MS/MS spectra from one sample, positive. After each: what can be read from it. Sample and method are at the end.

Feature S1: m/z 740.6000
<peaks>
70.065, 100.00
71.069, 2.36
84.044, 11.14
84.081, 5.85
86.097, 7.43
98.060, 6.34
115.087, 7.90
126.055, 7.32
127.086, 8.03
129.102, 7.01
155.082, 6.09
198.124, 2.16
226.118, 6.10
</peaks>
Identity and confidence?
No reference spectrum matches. No confident formula. Fragments with one fitting formula: 127.086 C6H11N2O+, 84.044 C4H6NO+, 70.065 C4H8N+. Possible markers: 70.065 (proline immonium). Elutes at 2.8 min.

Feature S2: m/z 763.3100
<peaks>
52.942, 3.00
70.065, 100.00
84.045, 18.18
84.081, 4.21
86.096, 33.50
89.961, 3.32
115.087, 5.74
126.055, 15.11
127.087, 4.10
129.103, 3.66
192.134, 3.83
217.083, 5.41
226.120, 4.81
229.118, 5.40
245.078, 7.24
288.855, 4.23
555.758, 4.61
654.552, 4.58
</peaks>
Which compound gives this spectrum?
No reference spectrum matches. No confident formula. Fragments with one fitting formula: 86.096 C5H12N+, 84.045 C4H6NO+, 70.065 C4H8N+. Possible markers: 86.096 (leucine or isoleucine immonium), 84.045 (glutamate or glutamine fragment), 70.065 (proline immonium). Elutes at 3.2 min.

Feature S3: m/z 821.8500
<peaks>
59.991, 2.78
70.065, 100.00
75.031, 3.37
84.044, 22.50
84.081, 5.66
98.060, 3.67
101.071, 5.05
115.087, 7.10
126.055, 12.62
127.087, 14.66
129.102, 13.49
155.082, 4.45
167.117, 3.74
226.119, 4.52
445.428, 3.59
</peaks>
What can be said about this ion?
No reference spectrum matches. No confident formula. Fragments with one fitting formula: 127.087 C6H11N2O+, 84.044 C4H6NO+, 70.065 C4H8N+. Possible markers: 84.044 (glutamate or glutamine fragment), 70.065 (proline immonium). Elutes at 3.2 min.

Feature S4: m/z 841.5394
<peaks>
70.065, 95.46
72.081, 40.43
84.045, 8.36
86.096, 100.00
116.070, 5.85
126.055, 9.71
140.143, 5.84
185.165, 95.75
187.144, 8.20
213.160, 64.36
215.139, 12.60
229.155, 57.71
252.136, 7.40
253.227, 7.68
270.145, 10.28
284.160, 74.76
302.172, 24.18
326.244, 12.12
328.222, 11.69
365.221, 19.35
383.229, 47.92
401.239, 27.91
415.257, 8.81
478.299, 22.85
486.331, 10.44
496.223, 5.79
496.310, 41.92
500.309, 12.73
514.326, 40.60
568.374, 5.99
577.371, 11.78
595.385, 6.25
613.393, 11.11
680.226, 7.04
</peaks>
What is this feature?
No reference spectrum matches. No confident formula. Fragments with one fitting formula: 86.096 C5H12N+, 72.081 C4H10N+, 70.065 C4H8N+. Possible markers: 86.096 (leucine or isoleucine immonium), 70.065 (proline immonium). Elutes at 3.7 min.

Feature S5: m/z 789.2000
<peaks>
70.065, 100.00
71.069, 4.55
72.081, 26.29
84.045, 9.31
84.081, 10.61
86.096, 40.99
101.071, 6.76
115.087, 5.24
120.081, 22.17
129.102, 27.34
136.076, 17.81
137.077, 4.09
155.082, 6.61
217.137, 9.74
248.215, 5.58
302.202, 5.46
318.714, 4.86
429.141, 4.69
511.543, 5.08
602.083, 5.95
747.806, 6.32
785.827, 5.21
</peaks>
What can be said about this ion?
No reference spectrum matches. No confident formula. Fragments with one fitting formula: 129.102 C6H13N2O+, 86.096 C5H12N+, 70.065 C4H8N+. Possible markers: 86.096 (leucine or isoleucine immonium), 70.065 (proline immonium). Elutes at 4.1 min.

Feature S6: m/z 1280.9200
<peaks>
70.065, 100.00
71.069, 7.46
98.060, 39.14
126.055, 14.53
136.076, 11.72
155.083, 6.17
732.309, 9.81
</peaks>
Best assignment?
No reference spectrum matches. No confident formula. Fragments with one fitting formula: 126.055 C6H8NO2+, 98.060 C5H8NO+, 70.065 C4H8N+. Possible markers: 70.065 (proline immonium). Elutes at 4.2 min.

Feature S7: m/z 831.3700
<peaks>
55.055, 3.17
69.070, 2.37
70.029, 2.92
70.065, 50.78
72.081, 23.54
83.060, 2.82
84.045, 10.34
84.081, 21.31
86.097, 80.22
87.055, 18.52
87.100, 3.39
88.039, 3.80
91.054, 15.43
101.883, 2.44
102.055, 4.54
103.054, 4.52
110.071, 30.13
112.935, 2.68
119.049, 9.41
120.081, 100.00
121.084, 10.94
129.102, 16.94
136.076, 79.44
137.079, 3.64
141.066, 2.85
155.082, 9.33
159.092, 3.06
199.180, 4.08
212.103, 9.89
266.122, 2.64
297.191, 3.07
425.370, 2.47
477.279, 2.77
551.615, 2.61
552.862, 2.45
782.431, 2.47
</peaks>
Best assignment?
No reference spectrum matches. No confident formula. Fragments with one fitting formula: 136.076 C8H10NO+, 120.081 C8H10N+, 86.097 C5H12N+. Possible markers: 136.076 (tyrosine immonium), 120.081 (phenylalanine immonium), 86.097 (leucine or isoleucine immonium). Elutes at 4.3 min.

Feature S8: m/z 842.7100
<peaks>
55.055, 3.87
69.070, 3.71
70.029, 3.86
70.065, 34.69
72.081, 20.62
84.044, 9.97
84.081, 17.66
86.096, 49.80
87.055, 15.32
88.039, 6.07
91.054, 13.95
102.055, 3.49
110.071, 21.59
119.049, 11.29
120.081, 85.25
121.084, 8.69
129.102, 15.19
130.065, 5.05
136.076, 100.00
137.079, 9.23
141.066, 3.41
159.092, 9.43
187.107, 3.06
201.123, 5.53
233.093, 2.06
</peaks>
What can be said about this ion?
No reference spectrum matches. No confident formula. Fragments with one fitting formula: 136.076 C8H10NO+, 120.081 C8H10N+, 86.096 C5H12N+. Possible markers: 136.076 (tyrosine immonium), 120.081 (phenylalanine immonium), 86.096 (leucine or isoleucine immonium). Elutes at 4.3 min.

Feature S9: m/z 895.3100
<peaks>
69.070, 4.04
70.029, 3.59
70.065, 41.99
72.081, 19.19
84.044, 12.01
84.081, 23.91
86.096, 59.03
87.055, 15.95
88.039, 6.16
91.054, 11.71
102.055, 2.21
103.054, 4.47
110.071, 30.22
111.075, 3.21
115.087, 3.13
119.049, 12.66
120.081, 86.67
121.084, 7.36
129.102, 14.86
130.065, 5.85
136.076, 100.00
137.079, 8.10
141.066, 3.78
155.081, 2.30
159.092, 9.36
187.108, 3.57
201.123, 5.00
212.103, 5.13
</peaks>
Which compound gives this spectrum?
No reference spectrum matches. No confident formula. Fragments with one fitting formula: 136.076 C8H10NO+, 120.081 C8H10N+, 86.096 C5H12N+. Possible markers: 136.076 (tyrosine immonium), 120.081 (phenylalanine immonium), 86.096 (leucine or isoleucine immonium). Elutes at 4.3 min.

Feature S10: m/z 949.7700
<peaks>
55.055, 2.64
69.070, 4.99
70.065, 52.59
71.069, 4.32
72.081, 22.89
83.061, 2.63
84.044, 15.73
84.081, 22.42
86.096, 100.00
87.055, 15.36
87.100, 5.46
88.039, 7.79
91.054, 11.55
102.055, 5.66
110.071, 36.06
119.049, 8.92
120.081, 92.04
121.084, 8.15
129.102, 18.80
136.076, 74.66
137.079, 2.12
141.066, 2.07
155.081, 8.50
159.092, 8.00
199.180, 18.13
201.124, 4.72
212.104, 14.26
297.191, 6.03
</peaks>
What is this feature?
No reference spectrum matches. No confident formula. Fragments with one fitting formula: 136.076 C8H10NO+, 120.081 C8H10N+, 86.096 C5H12N+. Possible markers: 136.076 (tyrosine immonium), 120.081 (phenylalanine immonium), 86.096 (leucine or isoleucine immonium). Elutes at 4.4 min.

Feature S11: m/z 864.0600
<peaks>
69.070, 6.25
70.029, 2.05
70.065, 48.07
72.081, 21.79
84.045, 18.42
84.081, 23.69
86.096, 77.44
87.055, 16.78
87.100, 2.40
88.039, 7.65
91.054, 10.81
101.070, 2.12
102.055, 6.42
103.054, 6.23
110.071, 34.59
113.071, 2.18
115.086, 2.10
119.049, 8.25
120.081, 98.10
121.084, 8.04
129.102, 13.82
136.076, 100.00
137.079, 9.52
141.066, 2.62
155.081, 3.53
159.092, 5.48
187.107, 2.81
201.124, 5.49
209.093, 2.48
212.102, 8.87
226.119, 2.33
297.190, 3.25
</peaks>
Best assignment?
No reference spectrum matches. No confident formula. Fragments with one fitting formula: 136.076 C8H10NO+, 120.081 C8H10N+, 86.096 C5H12N+. Possible markers: 136.076 (tyrosine immonium), 120.081 (phenylalanine immonium), 86.096 (leucine or isoleucine immonium). Elutes at 4.4 min.

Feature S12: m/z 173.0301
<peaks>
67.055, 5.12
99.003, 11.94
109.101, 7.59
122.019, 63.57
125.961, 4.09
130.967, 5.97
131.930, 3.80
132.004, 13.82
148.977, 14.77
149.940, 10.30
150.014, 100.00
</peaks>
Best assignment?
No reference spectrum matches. No confident formula. Elutes at 4.4 min.

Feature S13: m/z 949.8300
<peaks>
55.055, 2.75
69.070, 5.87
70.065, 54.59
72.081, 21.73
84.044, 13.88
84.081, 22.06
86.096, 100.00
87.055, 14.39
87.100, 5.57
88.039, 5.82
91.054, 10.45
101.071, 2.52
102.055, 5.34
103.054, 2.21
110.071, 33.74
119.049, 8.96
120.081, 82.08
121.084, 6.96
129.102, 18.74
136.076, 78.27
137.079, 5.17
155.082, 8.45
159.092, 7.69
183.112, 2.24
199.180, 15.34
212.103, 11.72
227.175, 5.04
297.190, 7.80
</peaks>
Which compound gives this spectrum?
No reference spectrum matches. No confident formula. Fragments with one fitting formula: 136.076 C8H10NO+, 120.081 C8H10N+, 86.096 C5H12N+. Possible markers: 136.076 (tyrosine immonium), 120.081 (phenylalanine immonium), 86.096 (leucine or isoleucine immonium). Elutes at 4.4 min.

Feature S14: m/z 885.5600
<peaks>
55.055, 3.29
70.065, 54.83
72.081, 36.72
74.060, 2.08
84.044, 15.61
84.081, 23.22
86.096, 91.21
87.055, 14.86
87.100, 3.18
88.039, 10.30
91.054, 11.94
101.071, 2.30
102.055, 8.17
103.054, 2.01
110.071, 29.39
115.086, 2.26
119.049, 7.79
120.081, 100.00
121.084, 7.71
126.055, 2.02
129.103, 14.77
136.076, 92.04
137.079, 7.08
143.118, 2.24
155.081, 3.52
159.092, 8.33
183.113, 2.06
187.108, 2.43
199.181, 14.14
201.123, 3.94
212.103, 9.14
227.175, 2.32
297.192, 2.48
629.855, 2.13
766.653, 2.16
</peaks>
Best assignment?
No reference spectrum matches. No confident formula. Fragments with one fitting formula: 136.076 C8H10NO+, 120.081 C8H10N+, 86.096 C5H12N+. Possible markers: 136.076 (tyrosine immonium), 120.081 (phenylalanine immonium), 86.096 (leucine or isoleucine immonium). Elutes at 4.5 min.

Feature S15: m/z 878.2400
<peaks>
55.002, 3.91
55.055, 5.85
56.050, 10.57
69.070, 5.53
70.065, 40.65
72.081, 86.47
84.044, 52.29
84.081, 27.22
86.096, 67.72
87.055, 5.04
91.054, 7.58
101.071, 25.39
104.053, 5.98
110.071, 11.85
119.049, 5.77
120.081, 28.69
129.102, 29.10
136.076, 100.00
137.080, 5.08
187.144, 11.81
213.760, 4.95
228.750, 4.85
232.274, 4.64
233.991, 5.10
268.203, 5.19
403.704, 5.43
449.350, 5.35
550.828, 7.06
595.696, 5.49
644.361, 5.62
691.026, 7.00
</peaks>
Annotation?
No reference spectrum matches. No confident formula. Fragments with one fitting formula: 136.076 C8H10NO+, 86.096 C5H12N+, 72.081 C4H10N+. Possible markers: 136.076 (tyrosine immonium), 86.096 (leucine or isoleucine immonium). Elutes at 4.5 min.

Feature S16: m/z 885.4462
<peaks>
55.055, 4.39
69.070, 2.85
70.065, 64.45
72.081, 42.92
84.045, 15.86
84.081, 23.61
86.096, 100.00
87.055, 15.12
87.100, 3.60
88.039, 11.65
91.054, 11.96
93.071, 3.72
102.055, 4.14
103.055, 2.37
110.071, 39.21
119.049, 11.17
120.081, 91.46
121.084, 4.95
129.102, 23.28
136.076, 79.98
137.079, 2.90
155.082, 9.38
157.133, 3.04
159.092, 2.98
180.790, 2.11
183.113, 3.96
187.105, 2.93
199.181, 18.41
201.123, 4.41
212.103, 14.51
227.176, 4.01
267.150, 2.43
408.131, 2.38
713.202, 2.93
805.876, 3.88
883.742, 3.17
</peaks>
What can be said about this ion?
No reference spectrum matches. No confident formula. Fragments with one fitting formula: 136.076 C8H10NO+, 120.081 C8H10N+, 86.096 C5H12N+. Possible markers: 136.076 (tyrosine immonium), 120.081 (phenylalanine immonium), 86.096 (leucine or isoleucine immonium). Elutes at 4.5 min.

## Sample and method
Source: Homo sapiens
MS platform: Q Exactive
Preparation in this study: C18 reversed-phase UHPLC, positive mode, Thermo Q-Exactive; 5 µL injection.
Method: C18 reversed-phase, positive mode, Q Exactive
Time: 19:00
Title: SEED - - part 1 Jan 2018
